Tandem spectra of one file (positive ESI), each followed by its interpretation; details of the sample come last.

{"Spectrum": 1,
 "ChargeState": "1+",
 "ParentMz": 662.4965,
 "ms2": [[662.4952,100,"C37H69NNaO7+ (precursor)"],[544.4697,93],[392.2413,42,"C20H35NNaO5+"],[270.2435,7,"C16H32NO2+"],[532.2568,5],[595.2377,5],[292.9154,4],[86.8960,4],[331.3127,4]]}
Assignment: Best ion formula, uncertain: C37H69NNaO7+. This ion alone may not settle the call. Observed at 6.7 min.

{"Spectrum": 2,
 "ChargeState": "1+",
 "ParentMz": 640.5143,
 "ms2": [[270.2424,100,"C16H32NO2+"],[370.2587,63,"C20H36NO5+"],[522.4893,35,"C33H64NO3+"],[252.2325,8,"C16H30NO+"],[370.2152,4],[634.6061,2],[354.2986,2]]}
Assignment: Ion C37H70NO7+, likely [M+H]+ of C37H69NO7; structure open. Observed at 6.7 min.

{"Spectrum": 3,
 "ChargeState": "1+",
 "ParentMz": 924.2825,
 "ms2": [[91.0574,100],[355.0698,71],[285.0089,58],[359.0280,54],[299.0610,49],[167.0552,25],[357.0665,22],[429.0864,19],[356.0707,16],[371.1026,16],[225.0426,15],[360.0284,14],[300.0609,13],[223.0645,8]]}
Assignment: Likely siloxane background ion. Observed at 7.1 min.

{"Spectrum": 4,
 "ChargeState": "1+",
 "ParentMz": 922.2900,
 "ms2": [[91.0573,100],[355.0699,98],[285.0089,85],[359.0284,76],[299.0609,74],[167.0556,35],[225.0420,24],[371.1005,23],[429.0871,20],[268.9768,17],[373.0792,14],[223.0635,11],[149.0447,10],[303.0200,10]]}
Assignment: Likely siloxane background ion. Observed at 7.1 min.

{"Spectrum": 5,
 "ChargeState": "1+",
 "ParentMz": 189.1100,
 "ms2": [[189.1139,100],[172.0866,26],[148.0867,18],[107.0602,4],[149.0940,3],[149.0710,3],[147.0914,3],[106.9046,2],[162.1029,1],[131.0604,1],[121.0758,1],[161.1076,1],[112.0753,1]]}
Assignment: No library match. No formula scored well. Small ions: 107.0602 C6H7N2+. Observed at 7.7 min.

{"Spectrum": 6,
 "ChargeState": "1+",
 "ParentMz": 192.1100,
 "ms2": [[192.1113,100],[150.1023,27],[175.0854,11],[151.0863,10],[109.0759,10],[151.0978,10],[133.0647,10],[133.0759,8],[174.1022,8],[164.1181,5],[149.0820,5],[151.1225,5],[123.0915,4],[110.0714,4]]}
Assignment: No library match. No formula scored well. Small ions: 151.0978 C7H11N4+, 150.1023 C8H12N3+, 149.0820 C7H9N4+, 123.0915 C7H11N2+, 109.0759 C6H9N2+. Observed at 7.7 min.

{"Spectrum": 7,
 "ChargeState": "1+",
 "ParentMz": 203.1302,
 "ms2": [[203.1301,100,"C11H15N4+ (precursor)"],[186.1023,16,"C11H12N3+"],[162.1023,11,"C9H12N3+"],[121.0759,4,"C7H9N2+"],[145.0758,3,"C9H9N2+"],[163.0865,3],[161.1075,3,"C10H13N2+"],[163.1097,3,"C9H13N3+•"],[148.0866,2,"C8H10N3+"],[161.0827,2,"C8H9N4+"],[135.0921,2,"C8H11N2+"],[123.0792,2],[162.0656,1],[175.0986,1,"C9H11N4+"]]}
Assignment: Best ion formula, uncertain: C11H15N4+. Observed at 7.7 min.

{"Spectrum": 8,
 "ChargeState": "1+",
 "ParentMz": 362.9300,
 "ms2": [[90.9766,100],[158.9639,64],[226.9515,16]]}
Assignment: Reads as salt cluster ion (C2H9O10SNa6+). Observed at 7.7 min.

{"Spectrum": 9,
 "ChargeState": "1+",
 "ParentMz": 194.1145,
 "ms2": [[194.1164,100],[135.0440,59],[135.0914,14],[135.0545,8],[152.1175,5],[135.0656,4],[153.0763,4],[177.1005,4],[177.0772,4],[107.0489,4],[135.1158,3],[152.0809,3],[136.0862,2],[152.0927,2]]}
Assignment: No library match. No formula scored well. Small ions: 152.1175 C8H14N3+, 135.0914 C8H11N2+. Observed at 7.7 min.

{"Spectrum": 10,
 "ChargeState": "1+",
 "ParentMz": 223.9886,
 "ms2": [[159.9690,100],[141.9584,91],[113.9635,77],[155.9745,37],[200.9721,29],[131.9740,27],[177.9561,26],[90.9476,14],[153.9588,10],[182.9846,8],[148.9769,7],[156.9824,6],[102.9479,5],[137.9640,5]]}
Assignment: Likely inorganic or metal-containing ion. Observed at 7.7 min.

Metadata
Organism or sample type: Bacillus cereus
Acquired on: Q Exactive
Preparation in this study: Solid LB culture, 48 h; LC-MS/MS on a Q Exactive.
Study design: Bacillus cereus AH187 wild type and mutant strains were grown on solid LB medium for 48 h. The design compares mutants with the wild type by untargeted mass spectrometry.
Sample metadata: strain: AH187; medium: LB agar; genotype: cesD mutant; time: 48 h
Title: Baccereus
